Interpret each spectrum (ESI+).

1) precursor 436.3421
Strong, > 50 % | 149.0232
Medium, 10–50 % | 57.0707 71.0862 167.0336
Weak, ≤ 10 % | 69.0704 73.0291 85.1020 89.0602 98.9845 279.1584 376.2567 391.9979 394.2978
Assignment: Likely formula C26H42O4 ([M+NH4]+, ion C26H46NO4+). Class: Benzene and substituted derivatives. Retention time: 8.6 min.
Peak assignments: 57.0707 C4H9+; 71.0862 C5H11+; 149.0232 C8H5O3+; 167.0336 C8H7O4+
Chance of each structure for C26H42O4 [M+NH4]+: Dinonyl phthalate, CCCCCCCCCOC(=O)c1ccccc1C(=O)OCCCCCCCCC, p=0.11; Octyl decyl phthalate, CCCCCCCCCCOC(=O)c1ccccc1C(=O)OCCCCCCCC, p=0.05; 1-O-heptyl 2-O-undecyl benzene-1,2-dicarboxylate, CCCCCCCCCCCOC(=O)c1ccccc1C(=O)OCCCCCCC, p=0.04; bis(2-ethylheptyl) benzene-1,2-dicarboxylate, CCCCCC(CC)COC(=O)c1ccccc1C(=O)OCC(CC)CCCCC, p=0.03; other, p=0.77

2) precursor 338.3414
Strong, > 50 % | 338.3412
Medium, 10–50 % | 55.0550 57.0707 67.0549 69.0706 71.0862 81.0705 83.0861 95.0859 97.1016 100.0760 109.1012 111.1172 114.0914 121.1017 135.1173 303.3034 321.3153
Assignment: Likely formula C22H43NO ([M+H]+, ion C22H44NO+). Class: Fatty Acyls. Retention time: 8.7 min.
Peak assignments: 55.0550 C4H7+; 57.0707 C4H9+; 67.0549 C5H7+; 69.0706 C5H9+; 71.0862 C5H11+; 81.0705 C6H9+; 83.0861 C6H11+; 95.0859 C7H11+; 97.1016 C7H13+; 100.0760 C5H10NO+; 109.1012 C8H13+; 111.1172 C8H15+; 114.0914 C6H12NO+; 121.1017 C9H13+; 135.1173 C10H15+; 321.3153 C22H41O+ (loss of NH3); 338.3412 precursor

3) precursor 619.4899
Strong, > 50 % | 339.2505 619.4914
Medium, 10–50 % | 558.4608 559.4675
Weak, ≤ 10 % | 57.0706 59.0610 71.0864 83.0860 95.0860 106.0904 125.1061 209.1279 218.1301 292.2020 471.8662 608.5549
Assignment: Best ion formula, uncertain: C36H68NaO6+. A better scan would help confirm this. Retention time: 8.6 min.
Peak assignments: 57.0706 C4H9+; 71.0864 C5H11+; 83.0860 C6H11+; 95.0860 C7H11+; 339.2505 C18H36NaO4+; 619.4914 precursor

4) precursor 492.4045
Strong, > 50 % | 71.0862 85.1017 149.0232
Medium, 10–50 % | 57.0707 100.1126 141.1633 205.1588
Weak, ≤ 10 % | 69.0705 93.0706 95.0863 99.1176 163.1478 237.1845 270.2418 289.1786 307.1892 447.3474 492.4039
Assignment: Tentatively Diundecyl phthalate, CCCCCCCCCCCOC(=O)c1ccccc1C(=O)OCCCCCCCCCCC or a related isomer (C30H50O4, [M+NH4]+). Retention time: 8.7 min.
Peak assignments: 57.0707 C4H9+; 71.0862 C5H11+; 85.1017 C6H13+; 93.0706 C7H9+; 95.0863 C7H11+; 99.1176 C7H15+; 141.1633 C10H21+; 149.0232 C8H5O3+; 163.1478 C12H19+; 205.1588 C14H21O+; 447.3474 C28H47O4+ (loss of C2H7N); 492.4039 precursor
Chance of each structure for C30H50O4 [M+NH4]+: Diundecyl phthalate, CCCCCCCCCCCOC(=O)c1ccccc1C(=O)OCCCCCCCCCCC, p=0.09; 1-O-decyl 2-O-dodecyl benzene-1,2-dicarboxylate, CCCCCCCCCCCCOC(=O)c1ccccc1C(=O)OCCCCCCCCCC, p=0.04; bis(9-methyldecyl) benzene-1,2-dicarboxylate, CC(C)CCCCCCCCOC(=O)c1ccccc1C(=O)OCCCCCCCCC(C)C, p=0.03; other, p=0.84

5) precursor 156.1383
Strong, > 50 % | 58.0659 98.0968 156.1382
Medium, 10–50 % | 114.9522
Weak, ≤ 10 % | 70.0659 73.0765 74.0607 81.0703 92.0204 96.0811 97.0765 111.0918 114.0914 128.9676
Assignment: Tentatively Triacetonamine, CC1(C)CC(=O)CC(C)(C)N1 (C9H17NO, [M+H]+). Retention time: 8.7 min.
Peak assignments: 58.0659 C3H8N+ (loss of C6H10O); 96.0811 C6H10N+ (loss of C3H8O); 98.0968 C6H12N+ (loss of C3H6O); 156.1382 precursor
Chance of each structure for C9H17NO [M+H]+: Triacetonamine, CC1(C)CC(=O)CC(C)(C)N1, p=0.66; other, p=0.34

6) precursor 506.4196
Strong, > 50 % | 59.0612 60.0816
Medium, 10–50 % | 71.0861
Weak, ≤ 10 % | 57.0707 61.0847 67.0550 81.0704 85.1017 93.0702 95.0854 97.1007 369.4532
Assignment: Best ion formula, uncertain: C31H56NO4+. This spectrum alone may not be enough to confirm it. Retention time: 8.7 min.
Peak assignments: 57.0707 C4H9+; 67.0550 C5H7+; 71.0861 C5H11+; 81.0704 C6H9+; 85.1017 C6H13+; 93.0702 C7H9+

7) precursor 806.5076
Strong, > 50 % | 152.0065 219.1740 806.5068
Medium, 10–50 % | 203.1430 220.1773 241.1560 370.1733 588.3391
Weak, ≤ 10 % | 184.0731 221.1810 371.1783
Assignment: Tentatively Irganox 3114, CC(C)(C)c1cc(Cn2c(=O)n(Cc3cc(C(C)(C)C)c(O)c(C(C)(C)C)c3)c(=O)n(Cc3cc(C(C)(C)C)c(O)c(C(C)(C)C)c3)c2=O)cc(C(C)(C)C)c1O (C48H69N3O6, [M+Na]+). Class: Benzene and substituted derivatives. Retention time: 8.6 min.
Peak assignments: 152.0065 C3H3N3NaO3+; 203.1430 C14H19O+; 219.1740 C15H23O+; 370.1733 C29H22+•; 806.5068 precursor
Chance of each structure for C48H69N3O6 [M+Na]+: Irganox 3114, CC(C)(C)c1cc(Cn2c(=O)n(Cc3cc(C(C)(C)C)c(O)c(C(C)(C)C)c3)c(=O)n(Cc3cc(C(C)(C)C)c(O)c(C(C)(C)C)c3)c2=O)cc(C(C)(C)C)c1O, p=0.69; other, p=0.31

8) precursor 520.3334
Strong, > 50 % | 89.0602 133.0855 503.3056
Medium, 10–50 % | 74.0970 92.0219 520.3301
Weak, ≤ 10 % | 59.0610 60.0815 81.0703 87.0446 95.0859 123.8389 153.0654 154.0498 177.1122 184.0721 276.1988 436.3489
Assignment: Likely undecaethylene glycol, OCCOCCOCCOCCOCCOCCOCCOCCOCCOCCOCCO (C22H46O12, [M+NH4]+). Class: Organooxygen compounds. Retention time: 8.6 min.
Peak assignments: 81.0703 C6H9+; 87.0446 C4H7O2+; 89.0602 C4H9O2+; 95.0859 C7H11+; 133.0855 C6H13O3+; 154.0498 C7H8NO3+; 177.1122 C8H17O4+; 520.3301 precursor
Chance of each structure for C22H46O12 [M+NH4]+: undecaethylene glycol, OCCOCCOCCOCCOCCOCCOCCOCCOCCOCCOCCO, p=0.83; other, p=0.17

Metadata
Species: Homo sapiens
MS platform: Q-Exactive MS
Study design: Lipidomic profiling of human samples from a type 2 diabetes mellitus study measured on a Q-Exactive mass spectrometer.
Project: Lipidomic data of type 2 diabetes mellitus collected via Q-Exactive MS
